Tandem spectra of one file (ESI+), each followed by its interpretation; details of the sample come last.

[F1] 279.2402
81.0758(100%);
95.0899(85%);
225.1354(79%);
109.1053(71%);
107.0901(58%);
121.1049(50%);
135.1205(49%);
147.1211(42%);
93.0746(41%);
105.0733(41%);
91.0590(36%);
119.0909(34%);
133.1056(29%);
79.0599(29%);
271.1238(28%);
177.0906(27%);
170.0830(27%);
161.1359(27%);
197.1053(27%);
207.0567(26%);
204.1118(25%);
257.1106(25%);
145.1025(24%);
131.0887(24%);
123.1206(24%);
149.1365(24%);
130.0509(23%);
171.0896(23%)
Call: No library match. No confident formula. tR 349 s.

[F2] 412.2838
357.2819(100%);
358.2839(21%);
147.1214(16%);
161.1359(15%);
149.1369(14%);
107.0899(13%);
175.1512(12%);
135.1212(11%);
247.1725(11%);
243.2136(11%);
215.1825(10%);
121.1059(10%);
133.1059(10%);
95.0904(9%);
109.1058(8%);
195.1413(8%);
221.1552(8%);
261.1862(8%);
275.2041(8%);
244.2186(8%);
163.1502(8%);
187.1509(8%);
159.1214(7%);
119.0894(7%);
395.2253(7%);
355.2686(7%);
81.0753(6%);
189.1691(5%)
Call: Tentative composition C26H38NO3+. This spectrum alone may not be enough to confirm it. tR 373 s.
Fragment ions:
  163.1502: C12H19+
  187.1509: C14H19+
  215.1825: C16H23+ (C10H15NO3 lost)
  221.1552: C14H21O2+ (C12H17NO lost)
  243.2136: C18H27+ (C8H11NO3 lost)
  247.1725: C16H23O2+ (C10H15NO lost)
  261.1862: C17H25O2+ (C9H13NO lost)
  275.2041: C18H27O2+ (C8H11NO lost)
  355.2686: C24H35O2+ (C2H3NO lost)
  357.2819: C24H37O2+ (C2HNO lost)

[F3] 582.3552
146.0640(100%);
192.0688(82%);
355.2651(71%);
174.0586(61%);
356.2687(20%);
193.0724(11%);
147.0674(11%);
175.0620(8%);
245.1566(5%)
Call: Tentative composition C30H50N3O6S+. What was isolated is the M+2 isotope of that ion. tR 380 s.

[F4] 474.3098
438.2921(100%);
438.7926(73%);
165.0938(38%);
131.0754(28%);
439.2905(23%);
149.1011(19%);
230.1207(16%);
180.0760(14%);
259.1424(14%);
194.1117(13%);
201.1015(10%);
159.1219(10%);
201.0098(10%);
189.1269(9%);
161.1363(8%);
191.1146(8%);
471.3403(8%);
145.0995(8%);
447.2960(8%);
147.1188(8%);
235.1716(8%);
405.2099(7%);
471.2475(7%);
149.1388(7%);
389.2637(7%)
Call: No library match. No confident formula. Mass differences fit 2 H2O to 438.2921. tR 429 s.

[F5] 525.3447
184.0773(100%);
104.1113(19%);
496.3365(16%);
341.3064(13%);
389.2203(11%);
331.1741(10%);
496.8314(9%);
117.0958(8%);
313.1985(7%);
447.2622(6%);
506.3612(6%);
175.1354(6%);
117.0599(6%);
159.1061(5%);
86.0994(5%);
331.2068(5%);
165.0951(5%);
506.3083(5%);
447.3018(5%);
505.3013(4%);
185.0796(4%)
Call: Tentative composition C25H45N6O6+. This spectrum alone may not be enough to confirm it. tR 449 s.
Fragment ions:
  184.0773: C12H10NO+
  313.1985: C13H25N6O3+
  331.1741: C12H23N6O5+ (C13H22O lost)
  389.2203: C15H29N6O6+ (C10H16 lost)
  447.2622: C23H35N4O5+ (C2H10N2O lost)
  447.3018: C24H39N4O4+ (CH6N2O2 lost)

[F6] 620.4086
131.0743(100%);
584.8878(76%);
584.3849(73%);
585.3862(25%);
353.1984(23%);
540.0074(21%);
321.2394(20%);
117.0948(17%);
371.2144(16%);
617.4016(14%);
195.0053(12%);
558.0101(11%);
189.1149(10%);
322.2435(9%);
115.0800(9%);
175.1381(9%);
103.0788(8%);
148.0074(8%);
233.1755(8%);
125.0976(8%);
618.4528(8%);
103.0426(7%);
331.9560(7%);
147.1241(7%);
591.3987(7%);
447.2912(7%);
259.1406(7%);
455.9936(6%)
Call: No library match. No confident formula. Mass differences fit 2 H2O to 584.3849. tR 451 s.

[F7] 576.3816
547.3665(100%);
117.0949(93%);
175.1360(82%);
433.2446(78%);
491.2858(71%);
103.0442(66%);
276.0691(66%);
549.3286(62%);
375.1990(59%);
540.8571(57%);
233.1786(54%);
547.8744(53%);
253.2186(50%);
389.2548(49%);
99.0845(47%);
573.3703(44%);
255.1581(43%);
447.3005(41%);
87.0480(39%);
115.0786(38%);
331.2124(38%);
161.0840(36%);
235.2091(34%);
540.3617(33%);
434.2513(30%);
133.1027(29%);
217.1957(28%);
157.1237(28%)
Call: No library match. No confident formula. Mass differences fit 2 H2O to 540.3617. tR 458 s.

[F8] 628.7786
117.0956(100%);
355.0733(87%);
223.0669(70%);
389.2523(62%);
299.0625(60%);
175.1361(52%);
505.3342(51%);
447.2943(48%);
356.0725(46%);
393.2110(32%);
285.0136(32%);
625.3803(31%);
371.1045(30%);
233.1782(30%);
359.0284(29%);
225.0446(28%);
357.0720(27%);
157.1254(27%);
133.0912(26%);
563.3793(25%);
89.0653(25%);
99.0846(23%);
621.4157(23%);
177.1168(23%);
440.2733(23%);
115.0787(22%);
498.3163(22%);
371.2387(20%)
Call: Likely siloxane background ion. A better scan would help confirm this. tR 543 s.

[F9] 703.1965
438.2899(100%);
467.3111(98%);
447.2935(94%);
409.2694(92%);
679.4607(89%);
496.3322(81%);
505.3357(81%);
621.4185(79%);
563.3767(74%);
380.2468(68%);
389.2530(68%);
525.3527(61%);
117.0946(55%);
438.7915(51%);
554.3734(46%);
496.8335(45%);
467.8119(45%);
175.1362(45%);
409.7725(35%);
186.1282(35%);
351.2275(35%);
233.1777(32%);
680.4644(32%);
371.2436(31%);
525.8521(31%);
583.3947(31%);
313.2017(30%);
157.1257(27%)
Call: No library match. No confident formula. tR 686 s.

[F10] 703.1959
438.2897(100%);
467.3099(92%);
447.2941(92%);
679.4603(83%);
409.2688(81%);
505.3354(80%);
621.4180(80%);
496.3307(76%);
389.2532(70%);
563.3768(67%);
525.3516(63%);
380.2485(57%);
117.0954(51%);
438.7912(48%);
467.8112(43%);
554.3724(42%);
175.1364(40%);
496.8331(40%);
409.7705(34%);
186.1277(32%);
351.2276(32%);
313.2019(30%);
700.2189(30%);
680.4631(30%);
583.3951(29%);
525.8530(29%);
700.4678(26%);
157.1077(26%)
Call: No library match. No confident formula. tR 692 s.

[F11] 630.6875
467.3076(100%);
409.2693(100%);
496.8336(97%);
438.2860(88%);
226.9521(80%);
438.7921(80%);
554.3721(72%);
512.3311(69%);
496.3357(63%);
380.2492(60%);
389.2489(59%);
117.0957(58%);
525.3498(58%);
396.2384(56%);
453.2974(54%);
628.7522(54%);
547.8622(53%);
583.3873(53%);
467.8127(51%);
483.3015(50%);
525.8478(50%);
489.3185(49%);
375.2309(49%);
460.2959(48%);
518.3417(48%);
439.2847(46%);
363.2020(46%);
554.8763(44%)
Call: Likely inorganic or metal-containing ion. A better scan would help confirm this. tR 697 s.

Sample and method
Species: Mus musculus
Instrument: impact
This injection: time: day 90 post-infection; method: LC-MS C18 positive ESI, maXis Impact; latitude and longitude as deposited: 32.84 N, 117.26 W; infection phase: post; material: feces; treatment: uninfected control; health: healthy; extract: 50% methanol
Repository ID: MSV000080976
